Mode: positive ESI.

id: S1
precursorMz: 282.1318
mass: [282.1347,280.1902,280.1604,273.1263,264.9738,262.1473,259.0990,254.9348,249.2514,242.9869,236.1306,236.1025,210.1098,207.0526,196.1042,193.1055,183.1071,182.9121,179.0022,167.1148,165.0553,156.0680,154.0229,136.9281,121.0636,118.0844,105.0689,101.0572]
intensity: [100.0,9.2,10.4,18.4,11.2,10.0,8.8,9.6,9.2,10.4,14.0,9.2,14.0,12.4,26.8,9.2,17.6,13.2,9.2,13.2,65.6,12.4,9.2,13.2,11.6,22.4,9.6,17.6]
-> Tentative composition C14H20NO5+. This scan alone may not settle the call. RT = 2.0 min

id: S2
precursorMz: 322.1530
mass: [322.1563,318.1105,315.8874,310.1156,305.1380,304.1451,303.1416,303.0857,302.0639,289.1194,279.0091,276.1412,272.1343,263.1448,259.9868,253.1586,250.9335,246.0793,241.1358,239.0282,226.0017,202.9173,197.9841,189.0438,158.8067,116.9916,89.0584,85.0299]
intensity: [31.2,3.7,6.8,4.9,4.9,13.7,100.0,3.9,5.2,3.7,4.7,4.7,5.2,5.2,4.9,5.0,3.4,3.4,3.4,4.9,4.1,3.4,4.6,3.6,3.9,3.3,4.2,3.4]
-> Tentative composition C19H20N3O2+. This scan alone may not settle the call. RT = 2.0 min

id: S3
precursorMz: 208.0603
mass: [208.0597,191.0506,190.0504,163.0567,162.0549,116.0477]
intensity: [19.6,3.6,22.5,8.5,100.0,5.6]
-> C10H10NO4+; most likely C10H9NO4 as [M+H]+. No structure assigned. This scan alone may not settle the call. Estimated probability 0.92. RT = 2.0 min.
Peak formulas, by exact mass: 208.0597: C10H10NO4+ (precursor); 190.0504: C10H8NO3+ (H2O lost); 162.0549: C9H8NO2+ (CH2O2 lost)

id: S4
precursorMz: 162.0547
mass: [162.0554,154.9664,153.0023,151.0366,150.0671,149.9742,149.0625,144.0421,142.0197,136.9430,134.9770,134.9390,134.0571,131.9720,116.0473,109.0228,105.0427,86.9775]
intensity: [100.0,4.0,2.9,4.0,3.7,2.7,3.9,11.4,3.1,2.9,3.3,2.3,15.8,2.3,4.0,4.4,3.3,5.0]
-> Ion formula C9H8NO2+; adduct and structure open. This scan alone may not settle the call. RT = 2.0 min

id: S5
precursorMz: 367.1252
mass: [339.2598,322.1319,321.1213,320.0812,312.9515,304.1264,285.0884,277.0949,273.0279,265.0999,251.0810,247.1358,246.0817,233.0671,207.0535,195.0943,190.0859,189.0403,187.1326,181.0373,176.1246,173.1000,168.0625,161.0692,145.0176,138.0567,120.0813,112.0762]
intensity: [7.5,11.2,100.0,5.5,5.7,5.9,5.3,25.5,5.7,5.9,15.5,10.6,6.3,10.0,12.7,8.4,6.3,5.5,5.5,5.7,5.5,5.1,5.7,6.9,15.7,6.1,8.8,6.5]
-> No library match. Formula: undetermined. Small ions: 120.0813 C8H10N+, 112.0762 C6H10NO+. RT = 2.1 min

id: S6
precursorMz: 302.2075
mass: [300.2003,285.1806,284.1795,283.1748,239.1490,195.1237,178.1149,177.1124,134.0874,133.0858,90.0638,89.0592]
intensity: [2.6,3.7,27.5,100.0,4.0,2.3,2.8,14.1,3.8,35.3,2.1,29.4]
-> Probably not a sample metabolite as such: magnesium adduct ion, MgC16H31O2Na+. Estimated probability 0.53. RT = 2.2 min

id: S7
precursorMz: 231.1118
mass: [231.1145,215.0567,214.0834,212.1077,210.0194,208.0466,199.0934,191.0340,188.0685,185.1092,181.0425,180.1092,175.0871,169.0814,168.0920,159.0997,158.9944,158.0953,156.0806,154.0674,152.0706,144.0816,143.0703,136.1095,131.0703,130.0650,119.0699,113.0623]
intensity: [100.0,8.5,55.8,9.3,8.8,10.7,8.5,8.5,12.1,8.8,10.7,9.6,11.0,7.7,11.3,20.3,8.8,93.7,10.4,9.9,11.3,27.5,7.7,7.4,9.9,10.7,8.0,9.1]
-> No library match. Formula: undetermined. Precursor loses C2H5NO2 to 156.0806. Small ions: 158.0953 C11H12N+, 156.0806 C11H10N+, 152.0706 C8H10NO2+, 130.0650 C9H8N+. RT = 2.2 min

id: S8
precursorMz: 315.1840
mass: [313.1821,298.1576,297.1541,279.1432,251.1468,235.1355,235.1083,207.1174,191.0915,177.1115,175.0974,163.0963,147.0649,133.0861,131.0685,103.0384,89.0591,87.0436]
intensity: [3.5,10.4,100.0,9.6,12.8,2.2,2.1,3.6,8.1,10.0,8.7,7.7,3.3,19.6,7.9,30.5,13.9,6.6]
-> Probably not a sample metabolite as such: magnesium adduct ion, MgC15H31O3S+. Estimated probability 0.50. RT = 2.2 min

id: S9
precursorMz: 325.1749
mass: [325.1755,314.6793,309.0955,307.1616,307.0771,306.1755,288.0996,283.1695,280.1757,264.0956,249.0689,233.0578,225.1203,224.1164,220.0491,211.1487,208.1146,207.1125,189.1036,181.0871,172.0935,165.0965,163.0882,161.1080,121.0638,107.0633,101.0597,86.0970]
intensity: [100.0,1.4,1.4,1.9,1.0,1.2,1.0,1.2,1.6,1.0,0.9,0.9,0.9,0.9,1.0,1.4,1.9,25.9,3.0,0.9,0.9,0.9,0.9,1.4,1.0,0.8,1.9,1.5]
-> Tentative composition C16H25N2O5+. This scan alone may not settle the call. Estimated probability 0.67. RT = 2.2 min.
Peak formulas, by exact mass: 325.1755: C16H25N2O5+ (precursor); 207.1125: C11H15N2O2+; 161.1080: C10H13N2+; 101.0597: C5H9O2+; 86.0970: C5H12N+

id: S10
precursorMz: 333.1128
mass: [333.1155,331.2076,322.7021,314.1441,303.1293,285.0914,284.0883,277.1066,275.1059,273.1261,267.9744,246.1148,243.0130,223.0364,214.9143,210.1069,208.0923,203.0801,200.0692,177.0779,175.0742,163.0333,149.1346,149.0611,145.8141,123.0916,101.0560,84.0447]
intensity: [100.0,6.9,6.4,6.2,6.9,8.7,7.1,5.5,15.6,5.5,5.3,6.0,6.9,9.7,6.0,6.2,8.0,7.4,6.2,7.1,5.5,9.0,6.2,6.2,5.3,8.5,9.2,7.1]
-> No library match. Formula: undetermined. Small ions: 123.0916 C7H11N2+, 84.0447 C4H6NO+. RT = 2.2 min

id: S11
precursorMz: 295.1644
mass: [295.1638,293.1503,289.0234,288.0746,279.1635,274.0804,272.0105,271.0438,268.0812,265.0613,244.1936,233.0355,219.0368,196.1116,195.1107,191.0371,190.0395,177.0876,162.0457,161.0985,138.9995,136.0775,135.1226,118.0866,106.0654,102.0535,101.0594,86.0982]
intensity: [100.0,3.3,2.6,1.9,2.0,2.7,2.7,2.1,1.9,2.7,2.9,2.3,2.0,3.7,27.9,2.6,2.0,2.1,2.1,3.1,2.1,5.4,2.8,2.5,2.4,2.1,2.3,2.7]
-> Ion formula C15H23N2O4+; adduct and structure open. This scan alone may not settle the call. RT = 2.3 min

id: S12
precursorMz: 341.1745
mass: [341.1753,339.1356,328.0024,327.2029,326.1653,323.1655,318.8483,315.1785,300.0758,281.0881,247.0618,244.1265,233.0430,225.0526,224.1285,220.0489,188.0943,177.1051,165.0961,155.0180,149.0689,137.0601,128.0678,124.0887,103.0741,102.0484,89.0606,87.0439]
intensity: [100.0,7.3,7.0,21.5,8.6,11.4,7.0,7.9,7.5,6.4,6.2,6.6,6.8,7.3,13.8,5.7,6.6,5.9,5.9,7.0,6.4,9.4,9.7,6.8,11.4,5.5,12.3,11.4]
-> Tentative composition C21H25O4+. RT = 2.3 min

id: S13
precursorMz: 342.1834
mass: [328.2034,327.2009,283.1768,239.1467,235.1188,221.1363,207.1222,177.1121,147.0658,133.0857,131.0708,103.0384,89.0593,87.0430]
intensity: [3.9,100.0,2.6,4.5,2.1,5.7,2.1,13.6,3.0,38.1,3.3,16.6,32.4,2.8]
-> Probably not a sample metabolite as such: magnesium adduct ion, MgC18H28N3S+. Estimated probability 0.64. RT = 2.4 min

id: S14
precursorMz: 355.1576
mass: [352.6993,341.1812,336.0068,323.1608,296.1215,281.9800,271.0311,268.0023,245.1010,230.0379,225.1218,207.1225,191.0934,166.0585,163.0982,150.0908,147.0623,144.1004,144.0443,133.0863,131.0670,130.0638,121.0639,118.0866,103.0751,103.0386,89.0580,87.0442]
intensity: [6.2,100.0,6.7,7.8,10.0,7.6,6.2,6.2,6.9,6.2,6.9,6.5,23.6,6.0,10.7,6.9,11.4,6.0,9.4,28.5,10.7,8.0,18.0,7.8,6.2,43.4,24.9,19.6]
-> Tentative composition C14H27O10+. This scan alone may not settle the call. Some main peaks are unassigned, so the spectrum may be mixed. RT = 2.4 min

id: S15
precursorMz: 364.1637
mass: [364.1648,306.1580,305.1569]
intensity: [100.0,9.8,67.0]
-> Tentative composition C21H22N3O3+. This scan alone may not settle the call. RT = 2.4 min

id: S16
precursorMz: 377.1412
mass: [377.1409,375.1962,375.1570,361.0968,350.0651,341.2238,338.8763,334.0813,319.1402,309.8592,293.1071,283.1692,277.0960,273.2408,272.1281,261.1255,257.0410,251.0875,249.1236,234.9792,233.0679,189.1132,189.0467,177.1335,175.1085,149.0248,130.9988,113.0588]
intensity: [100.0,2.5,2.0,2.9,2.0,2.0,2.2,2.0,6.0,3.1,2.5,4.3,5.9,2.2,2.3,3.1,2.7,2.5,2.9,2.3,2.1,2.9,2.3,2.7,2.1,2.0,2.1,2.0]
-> Tentative composition C14H26NaO10+. This scan alone may not settle the call. RT = 2.4 min

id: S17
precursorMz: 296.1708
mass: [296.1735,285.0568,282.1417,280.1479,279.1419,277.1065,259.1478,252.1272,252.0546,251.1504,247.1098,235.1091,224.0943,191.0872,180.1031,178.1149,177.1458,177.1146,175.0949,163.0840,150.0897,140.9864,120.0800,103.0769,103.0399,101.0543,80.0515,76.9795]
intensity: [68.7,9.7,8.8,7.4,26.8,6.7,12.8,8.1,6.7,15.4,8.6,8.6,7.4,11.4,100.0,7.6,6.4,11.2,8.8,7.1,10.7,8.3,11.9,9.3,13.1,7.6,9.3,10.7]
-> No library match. Formula: undetermined. Small ions: 120.0800 C8H10N+. RT = 2.4 min

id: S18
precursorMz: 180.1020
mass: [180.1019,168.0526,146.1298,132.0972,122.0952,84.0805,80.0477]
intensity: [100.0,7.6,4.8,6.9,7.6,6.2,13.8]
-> C10H14NO2+; most likely C10H13NO2 as [M+H]+. No structure assigned. RT = 2.4 min

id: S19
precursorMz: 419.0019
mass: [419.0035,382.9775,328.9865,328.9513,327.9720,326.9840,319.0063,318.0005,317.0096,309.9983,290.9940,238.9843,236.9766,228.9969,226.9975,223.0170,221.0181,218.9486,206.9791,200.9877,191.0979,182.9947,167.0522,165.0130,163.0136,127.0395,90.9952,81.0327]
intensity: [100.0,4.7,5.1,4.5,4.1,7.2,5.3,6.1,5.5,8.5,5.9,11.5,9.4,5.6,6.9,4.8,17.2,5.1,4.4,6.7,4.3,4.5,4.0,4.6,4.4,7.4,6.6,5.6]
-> [M+Na]+ of C12H19Cl3O8; a weak lead is Sucralose, OCC1OC(OC2(CCl)OC(CCl)C(O)C2O)C(O)C(O)C1Cl or something close to it. This scan alone may not settle the call. Estimated probability 0.52. RT = 2.4 min.
Structure candidates for C12H19Cl3O8 [M+Na]+, most likely first: Sucralose, OCC1OC(OC2(CCl)OC(CCl)C(O)C2O)C(O)C(O)C1Cl (0.52); OC1C(CCl)OC(OC2(CCl)OC(CCl)C(O)C2O)C(O)C1O (0.04); OCC1(OC2OC(CCl)C(Cl)C(O)C2O)OC(CCl)C(O)C1O (0.03); something else (0.41)
Peak formulas, by exact mass: 419.0035: C12H19Cl3NaO8+ (precursor); 290.9940: C9H14Cl3O4+; 238.9843: C6H10Cl2NaO4+; 236.9766: C5H7ClNaO7+; 221.0181: C6H11ClNaO5+; 200.9877: C9H7Cl2O+; 163.0136: C4H9ClNaO3+; 127.0395: C6H7O3+; 90.9952: C3H4ClO+; 81.0327: C5H5O+

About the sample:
Source: Homo sapiens
MS platform: maXis
Study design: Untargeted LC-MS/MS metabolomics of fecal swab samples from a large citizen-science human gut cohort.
Clinical group: unhealthy (not otherwise specified)
Extract: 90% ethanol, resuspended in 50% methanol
Material: feces
Data set: AmericanGut3K dataset
